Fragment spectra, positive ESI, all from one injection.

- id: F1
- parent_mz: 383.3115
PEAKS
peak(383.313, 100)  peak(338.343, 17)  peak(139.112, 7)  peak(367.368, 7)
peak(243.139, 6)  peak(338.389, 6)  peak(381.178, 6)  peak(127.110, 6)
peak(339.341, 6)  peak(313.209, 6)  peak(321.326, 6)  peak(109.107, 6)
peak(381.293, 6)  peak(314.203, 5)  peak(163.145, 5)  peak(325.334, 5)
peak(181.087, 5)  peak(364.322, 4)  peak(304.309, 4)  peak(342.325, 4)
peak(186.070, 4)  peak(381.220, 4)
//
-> Best ion formula, uncertain: C21H44NaO4+. Another ion of the same compound would help confirm this. tR 7.9 min.

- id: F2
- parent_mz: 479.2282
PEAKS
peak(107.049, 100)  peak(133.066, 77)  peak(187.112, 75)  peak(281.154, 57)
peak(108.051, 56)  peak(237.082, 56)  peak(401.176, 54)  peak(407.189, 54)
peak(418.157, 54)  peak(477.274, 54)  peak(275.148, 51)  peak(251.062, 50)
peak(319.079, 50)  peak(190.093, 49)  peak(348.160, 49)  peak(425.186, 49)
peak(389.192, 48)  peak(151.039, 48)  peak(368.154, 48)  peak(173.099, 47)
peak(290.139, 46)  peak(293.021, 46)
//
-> Best ion formula, uncertain: C25H35O9+. tR 3.3 min.
Chance of each structure for C25H34O9 [M+H]+: 30% OCC1OC(OC(CCc2ccc(O)cc2)CC(O)CCc2ccc(O)cc2)C(O)C(O)C1O; 70% none of these
Peak assignments: m/z 407.189 C25H27O5+ (loss of H8O4); m/z 401.176 C19H29O9+ (loss of C6H6); m/z 389.192 C22H29O6+ (loss of C3H6O3); m/z 319.079 C16H15O7+; m/z 281.154 C19H21O2+; m/z 275.148 C13H23O6+; m/z 187.112 C13H15O+; m/z 151.039 C8H7O3+; m/z 133.066 C9H9O+; m/z 107.049 C7H7O+

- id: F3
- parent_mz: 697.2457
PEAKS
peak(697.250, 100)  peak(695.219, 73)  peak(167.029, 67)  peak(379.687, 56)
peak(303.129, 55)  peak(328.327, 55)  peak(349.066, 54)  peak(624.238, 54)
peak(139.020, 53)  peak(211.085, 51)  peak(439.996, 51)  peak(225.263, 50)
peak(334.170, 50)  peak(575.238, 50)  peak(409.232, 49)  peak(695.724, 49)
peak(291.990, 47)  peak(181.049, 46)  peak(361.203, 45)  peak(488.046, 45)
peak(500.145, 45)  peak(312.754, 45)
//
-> Best ion formula, uncertain: C34H42NaO14+. Another ion of the same compound would help confirm this. tR 3.6 min.
Peak assignments: m/z 697.250 precursor; m/z 575.238 C26H39O14+; m/z 409.232 C24H34NaO4+; m/z 361.203 C21H29O5+; m/z 303.129 C10H23O10+; m/z 181.049 C9H9O4+

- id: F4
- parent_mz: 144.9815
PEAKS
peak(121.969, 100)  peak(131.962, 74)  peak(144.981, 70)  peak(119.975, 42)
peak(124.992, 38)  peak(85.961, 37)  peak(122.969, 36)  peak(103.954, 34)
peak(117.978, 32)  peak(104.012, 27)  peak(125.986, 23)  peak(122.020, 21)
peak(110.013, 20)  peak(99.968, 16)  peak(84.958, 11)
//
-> Best ion formula, uncertain: C5H2N2NaS+. The call may need more than this one scan. Some main peaks are unassigned, so the spectrum may be mixed. tR 6.3 min.

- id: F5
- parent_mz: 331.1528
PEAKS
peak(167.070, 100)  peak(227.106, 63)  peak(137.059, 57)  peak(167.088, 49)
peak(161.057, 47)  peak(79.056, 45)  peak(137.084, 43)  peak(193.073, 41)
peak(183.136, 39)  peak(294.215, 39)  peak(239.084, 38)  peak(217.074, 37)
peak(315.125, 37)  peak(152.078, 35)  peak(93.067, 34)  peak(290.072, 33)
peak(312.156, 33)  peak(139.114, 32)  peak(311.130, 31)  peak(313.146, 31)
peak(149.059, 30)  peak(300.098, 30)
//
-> Best ion formula, uncertain: C19H23O5+. This scan alone may not settle the call. Some main peaks are unassigned, so the spectrum may be mixed. tR 3.5 min.

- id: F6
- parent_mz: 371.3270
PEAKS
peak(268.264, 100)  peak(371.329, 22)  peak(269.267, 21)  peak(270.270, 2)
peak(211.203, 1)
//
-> Best ion formula, uncertain: C21H43N2O3+. tR 5.2 min.
Peak assignments: m/z 371.329 precursor; m/z 268.264 C17H34NO+

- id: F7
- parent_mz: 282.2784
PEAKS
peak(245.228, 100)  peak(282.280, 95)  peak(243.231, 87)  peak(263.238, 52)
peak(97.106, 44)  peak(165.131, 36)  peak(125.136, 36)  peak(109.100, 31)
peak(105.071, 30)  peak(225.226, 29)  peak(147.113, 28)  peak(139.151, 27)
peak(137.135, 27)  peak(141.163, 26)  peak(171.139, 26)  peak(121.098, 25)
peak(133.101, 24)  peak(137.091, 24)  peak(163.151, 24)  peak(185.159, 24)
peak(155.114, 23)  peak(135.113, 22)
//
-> The ion is C18H36NO+. This scan alone may not settle the call. Some main peaks are unassigned, so the spectrum may be mixed. tR 7.5 min.

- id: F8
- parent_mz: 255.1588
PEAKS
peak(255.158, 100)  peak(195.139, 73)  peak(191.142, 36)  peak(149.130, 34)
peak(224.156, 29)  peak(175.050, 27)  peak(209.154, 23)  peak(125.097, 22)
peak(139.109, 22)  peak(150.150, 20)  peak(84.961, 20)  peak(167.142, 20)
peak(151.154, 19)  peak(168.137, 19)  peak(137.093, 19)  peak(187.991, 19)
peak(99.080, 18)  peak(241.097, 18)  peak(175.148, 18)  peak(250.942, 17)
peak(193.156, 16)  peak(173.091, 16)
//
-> Best ion formula, uncertain: C14H23O4+. tR 4.6 min.

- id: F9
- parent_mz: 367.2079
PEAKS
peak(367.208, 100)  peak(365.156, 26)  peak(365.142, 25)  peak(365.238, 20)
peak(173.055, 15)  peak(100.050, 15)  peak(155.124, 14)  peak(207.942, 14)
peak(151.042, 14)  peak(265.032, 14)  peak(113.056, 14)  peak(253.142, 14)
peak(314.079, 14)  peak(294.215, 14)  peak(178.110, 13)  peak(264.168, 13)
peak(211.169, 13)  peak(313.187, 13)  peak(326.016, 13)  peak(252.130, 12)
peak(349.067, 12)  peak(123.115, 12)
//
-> Best ion formula, uncertain: C18H32NaO6+. Another ion of the same compound would help confirm this. Some main peaks are unassigned, so the spectrum may be mixed. tR 3.4 min.

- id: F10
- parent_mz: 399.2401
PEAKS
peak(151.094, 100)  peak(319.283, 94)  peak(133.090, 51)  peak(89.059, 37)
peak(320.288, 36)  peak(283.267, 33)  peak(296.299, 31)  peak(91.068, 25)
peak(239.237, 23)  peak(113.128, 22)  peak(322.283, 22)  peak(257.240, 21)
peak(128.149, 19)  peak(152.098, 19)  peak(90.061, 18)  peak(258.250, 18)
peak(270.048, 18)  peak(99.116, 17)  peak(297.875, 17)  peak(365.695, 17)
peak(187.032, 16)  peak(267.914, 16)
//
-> Best ion formula, uncertain: C18H39O7S+. Some main peaks are unassigned, so the spectrum may be mixed. tR 6.0 min.

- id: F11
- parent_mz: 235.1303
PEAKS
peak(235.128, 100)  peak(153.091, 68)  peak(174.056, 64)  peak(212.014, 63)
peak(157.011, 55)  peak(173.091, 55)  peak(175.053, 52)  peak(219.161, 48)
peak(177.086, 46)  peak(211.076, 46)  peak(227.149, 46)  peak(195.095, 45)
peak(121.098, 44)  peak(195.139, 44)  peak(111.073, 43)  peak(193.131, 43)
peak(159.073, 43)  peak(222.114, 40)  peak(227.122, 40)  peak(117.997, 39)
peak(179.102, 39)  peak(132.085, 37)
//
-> Best ion formula, uncertain: C12H20NaO3+. Another ion of the same compound would help confirm this. Some main peaks are unassigned, so the spectrum may be mixed. tR 3.8 min.

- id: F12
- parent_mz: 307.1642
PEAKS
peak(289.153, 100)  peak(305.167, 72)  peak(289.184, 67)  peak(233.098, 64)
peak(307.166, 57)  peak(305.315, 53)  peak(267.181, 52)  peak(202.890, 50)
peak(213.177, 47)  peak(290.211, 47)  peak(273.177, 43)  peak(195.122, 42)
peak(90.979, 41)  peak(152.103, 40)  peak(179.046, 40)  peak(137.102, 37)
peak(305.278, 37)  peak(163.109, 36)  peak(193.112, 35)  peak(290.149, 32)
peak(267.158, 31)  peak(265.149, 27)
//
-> Best ion formula, uncertain: C12H29NaO5P+. Another ion of the same compound would help confirm this. Some main peaks are unassigned, so the spectrum may be mixed. tR 5.9 min.

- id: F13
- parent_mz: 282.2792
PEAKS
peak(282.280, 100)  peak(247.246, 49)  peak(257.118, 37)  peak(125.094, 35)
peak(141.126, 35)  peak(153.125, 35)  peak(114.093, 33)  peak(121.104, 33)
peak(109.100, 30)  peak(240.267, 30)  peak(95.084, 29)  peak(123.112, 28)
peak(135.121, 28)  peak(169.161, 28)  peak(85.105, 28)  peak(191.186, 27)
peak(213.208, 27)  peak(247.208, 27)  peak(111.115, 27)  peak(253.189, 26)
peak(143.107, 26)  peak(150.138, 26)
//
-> Best ion formula, uncertain: C18H36NO+. Some main peaks are unassigned, so the spectrum may be mixed. tR 6.1 min.

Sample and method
Species: Homo sapiens
Instrument: maXis
This injection: material: phone surface swab; extract: ethanol-water (1:1); time: 4 months after first collection (Time2); method: maXis Impact, ESI positive
Dataset: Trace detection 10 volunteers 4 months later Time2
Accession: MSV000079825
